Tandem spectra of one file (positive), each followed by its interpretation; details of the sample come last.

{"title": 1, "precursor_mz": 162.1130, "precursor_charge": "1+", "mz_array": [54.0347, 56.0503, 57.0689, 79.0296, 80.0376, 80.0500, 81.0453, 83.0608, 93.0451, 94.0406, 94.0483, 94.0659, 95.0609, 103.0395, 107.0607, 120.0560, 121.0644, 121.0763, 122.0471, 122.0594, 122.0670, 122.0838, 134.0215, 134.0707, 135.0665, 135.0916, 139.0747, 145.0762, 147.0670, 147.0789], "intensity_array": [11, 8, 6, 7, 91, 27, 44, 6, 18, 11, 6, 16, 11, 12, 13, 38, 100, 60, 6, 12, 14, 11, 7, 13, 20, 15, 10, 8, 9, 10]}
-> Ion formula probably C7H16NO3+. The call may need more than this one scan. Much of the strong signal is not assigned to this ion. Eluted at 11.4 min.

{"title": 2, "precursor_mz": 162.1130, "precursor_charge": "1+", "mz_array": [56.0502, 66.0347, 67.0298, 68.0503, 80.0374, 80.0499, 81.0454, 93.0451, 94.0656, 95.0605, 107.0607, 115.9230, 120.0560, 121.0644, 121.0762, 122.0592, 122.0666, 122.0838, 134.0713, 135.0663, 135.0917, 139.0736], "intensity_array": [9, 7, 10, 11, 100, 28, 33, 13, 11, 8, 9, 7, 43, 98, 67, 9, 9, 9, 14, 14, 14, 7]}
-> Ion formula probably C7H16NO3+. The call may need more than this one scan. Much of the strong signal is not assigned to this ion. Eluted at 11.3 min.

{"title": 3, "precursor_mz": 240.1155, "precursor_charge": "1+", "mz_array": [57.0707, 58.0659, 71.0497, 71.0864, 83.0861, 85.1019, 95.0861, 109.1018, 114.0917, 183.1743, 199.0979], "intensity_array": [100, 51, 22, 26, 30, 39, 61, 37, 88, 51, 27], "ann": ["C4H9+ (loss of C9H10ClNO)", "C3H8N+ (loss of C10H11ClO)", "C4H7O+ (loss of C9H12ClN)", "C5H11+ (loss of C8H8ClNO)", "C6H11+ (loss of C7H8ClNO)", "C6H13+ (loss of C7H6ClNO)", "C7H11+ (loss of C6H8ClNO)", "C8H13+ (loss of C5H6ClNO)", "C6H12NO+ (loss of C7H7Cl)", "", ""]}
-> Ion formula probably C13H19ClNO+. Estimated probability 0.61. Eluted at 11.4 min.

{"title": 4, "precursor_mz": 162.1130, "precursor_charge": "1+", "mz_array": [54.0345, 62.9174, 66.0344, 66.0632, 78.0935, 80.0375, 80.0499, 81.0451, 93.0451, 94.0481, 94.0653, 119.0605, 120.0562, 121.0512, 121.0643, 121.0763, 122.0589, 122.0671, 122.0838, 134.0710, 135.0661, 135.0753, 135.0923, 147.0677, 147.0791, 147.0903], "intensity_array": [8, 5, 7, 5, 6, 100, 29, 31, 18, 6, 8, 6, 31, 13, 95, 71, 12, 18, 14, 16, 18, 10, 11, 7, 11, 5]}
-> Ion formula probably C7H16NO3+. The call may need more than this one scan. Much of the strong signal is not assigned to this ion. Eluted at 11.4 min.

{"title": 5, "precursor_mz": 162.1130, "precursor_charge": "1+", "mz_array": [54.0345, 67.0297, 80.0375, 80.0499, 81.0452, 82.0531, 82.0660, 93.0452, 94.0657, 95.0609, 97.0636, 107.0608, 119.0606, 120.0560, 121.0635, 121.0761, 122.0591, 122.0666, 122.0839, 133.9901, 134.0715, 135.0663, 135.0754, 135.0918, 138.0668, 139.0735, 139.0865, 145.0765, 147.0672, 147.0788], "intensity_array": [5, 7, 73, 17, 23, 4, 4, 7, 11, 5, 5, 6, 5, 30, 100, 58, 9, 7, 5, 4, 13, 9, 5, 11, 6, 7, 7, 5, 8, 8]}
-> Ion formula C7H16NO3+; adduct and structure open. A better scan would help confirm this. Much of the strong signal is not assigned to this ion. Eluted at 11.3 min.

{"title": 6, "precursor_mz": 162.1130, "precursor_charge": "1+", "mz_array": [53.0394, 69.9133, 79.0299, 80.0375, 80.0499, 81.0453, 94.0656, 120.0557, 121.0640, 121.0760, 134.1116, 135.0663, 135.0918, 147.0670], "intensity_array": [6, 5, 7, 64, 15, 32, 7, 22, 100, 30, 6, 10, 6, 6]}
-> Ion formula C7H16NO3+; adduct and structure open. A better scan would help confirm this. Much of the strong signal is not assigned to this ion. Eluted at 11.3 min.

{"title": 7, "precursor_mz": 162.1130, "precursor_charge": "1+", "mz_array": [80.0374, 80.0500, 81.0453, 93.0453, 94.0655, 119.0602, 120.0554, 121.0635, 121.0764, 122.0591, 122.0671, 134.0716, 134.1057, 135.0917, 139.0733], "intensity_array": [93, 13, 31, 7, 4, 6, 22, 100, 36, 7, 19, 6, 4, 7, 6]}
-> Ion formula probably C7H16NO3+. The call may need more than this one scan. Much of the strong signal is not assigned to this ion. Eluted at 11.4 min.

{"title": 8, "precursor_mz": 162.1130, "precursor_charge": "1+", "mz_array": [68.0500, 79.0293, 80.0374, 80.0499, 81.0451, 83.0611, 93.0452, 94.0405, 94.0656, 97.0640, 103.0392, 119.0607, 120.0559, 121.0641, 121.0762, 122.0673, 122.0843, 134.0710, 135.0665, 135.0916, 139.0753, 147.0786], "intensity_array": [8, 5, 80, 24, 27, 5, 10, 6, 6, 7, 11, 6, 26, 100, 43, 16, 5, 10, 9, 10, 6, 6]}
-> Ion formula C7H16NO3+; adduct and structure open. A better scan would help confirm this. Much of the strong signal is not assigned to this ion. Eluted at 11.3 min.

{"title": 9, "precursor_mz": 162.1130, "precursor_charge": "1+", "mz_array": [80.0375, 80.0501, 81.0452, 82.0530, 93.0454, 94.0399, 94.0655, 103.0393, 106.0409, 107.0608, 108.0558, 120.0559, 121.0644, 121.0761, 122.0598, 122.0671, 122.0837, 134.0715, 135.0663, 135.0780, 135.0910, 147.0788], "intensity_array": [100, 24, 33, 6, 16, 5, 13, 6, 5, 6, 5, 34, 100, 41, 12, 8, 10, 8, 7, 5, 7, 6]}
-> Ion formula probably C7H16NO3+. The call may need more than this one scan. Much of the strong signal is not assigned to this ion. Eluted at 11.4 min.

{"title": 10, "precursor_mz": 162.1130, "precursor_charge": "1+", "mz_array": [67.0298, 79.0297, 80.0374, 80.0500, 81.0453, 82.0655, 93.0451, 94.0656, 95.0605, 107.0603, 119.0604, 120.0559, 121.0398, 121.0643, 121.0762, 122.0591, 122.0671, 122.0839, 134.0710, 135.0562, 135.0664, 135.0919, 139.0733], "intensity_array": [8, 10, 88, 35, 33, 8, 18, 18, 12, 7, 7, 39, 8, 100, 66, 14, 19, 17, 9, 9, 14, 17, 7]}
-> Ion formula probably C7H16NO3+. The call may need more than this one scan. Much of the strong signal is not assigned to this ion. Eluted at 11.4 min.

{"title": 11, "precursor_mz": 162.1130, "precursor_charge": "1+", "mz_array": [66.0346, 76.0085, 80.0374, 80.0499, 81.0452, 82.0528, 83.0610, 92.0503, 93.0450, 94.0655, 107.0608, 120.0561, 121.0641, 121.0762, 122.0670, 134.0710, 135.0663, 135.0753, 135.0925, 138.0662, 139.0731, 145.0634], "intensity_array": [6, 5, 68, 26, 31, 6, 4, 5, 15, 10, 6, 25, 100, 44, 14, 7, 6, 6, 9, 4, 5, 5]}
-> Ion formula probably C7H16NO3+. The call may need more than this one scan. Much of the strong signal is not assigned to this ion. Eluted at 11.3 min.

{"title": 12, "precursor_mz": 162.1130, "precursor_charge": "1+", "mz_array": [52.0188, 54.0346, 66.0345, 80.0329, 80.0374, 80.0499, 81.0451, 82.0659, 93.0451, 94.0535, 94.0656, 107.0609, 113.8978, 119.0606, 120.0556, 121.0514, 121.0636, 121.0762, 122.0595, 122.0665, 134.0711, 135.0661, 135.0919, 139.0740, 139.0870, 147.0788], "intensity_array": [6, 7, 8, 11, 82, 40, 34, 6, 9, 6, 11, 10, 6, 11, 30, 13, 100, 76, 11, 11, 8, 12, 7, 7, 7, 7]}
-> Ion formula C7H16NO3+; adduct and structure open. A better scan would help confirm this. Much of the strong signal is not assigned to this ion. Eluted at 11.2 min.

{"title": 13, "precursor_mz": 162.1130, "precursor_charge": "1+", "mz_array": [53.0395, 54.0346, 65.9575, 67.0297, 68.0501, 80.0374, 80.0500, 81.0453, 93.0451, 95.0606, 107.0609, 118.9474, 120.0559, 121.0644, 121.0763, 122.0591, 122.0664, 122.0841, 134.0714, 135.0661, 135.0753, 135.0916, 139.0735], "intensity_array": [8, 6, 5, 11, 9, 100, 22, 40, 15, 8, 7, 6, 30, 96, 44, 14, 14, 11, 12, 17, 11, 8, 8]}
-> Ion formula C7H16NO3+; adduct and structure open. A better scan would help confirm this. Much of the strong signal is not assigned to this ion. Eluted at 11.3 min.

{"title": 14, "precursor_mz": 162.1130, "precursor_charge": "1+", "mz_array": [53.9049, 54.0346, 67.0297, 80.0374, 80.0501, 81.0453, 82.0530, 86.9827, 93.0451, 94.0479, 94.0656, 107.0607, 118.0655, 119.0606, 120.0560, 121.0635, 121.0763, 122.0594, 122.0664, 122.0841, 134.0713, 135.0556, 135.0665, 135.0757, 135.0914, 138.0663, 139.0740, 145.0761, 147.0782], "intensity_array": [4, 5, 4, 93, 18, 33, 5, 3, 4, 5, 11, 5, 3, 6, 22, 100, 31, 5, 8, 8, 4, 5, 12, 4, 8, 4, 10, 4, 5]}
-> Ion formula probably C7H16NO3+. The call may need more than this one scan. Much of the strong signal is not assigned to this ion. Eluted at 11.4 min.

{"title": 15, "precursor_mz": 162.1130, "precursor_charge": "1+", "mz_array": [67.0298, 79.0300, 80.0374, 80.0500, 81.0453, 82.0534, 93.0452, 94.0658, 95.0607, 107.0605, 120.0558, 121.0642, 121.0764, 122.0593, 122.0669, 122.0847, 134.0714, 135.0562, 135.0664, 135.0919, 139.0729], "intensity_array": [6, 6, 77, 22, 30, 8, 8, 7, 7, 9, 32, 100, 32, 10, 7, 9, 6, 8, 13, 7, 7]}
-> Ion formula probably C7H16NO3+. A better scan would help confirm this. Much of the strong signal is not assigned to this ion. Eluted at 11.3 min.

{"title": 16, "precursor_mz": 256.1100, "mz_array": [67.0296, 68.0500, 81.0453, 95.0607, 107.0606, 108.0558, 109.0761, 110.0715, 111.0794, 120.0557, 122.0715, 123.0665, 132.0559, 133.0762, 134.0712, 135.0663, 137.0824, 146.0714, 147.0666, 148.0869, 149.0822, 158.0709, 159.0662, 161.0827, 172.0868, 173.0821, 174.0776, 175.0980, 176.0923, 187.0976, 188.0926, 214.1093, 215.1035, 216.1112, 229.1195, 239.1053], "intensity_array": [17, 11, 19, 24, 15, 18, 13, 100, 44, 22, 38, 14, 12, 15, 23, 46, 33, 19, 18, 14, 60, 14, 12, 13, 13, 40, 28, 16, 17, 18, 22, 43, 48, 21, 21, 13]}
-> Reads as magnesium adduct ion (MgC18H16+). Estimated probability 0.51. Eluted at 11.3 min.

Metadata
Source given for the study: chemicals
MS platform: Q Exactive Plus
Run details: material: phenylacetyl L-glutamine; time: 10080 min; setting: Bench surface; dose: 50 uM
Study: Swabbing Project Massive Documents data
Repository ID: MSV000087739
